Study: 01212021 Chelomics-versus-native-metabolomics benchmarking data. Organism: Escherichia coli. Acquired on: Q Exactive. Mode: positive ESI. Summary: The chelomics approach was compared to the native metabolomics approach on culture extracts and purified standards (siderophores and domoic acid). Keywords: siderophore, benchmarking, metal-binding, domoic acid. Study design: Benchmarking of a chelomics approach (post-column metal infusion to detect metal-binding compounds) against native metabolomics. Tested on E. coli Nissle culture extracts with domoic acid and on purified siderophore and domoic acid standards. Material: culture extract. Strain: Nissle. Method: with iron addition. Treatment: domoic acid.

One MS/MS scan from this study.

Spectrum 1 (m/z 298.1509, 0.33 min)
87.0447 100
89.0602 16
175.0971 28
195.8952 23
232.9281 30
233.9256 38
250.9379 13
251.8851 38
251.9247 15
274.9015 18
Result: Fragments with one fitting formula: 89.0602 C4H9O2+, 87.0447 C4H7O2+. Often a marker: 89.0602 (polyethylene glycol unit); isomers are possible.
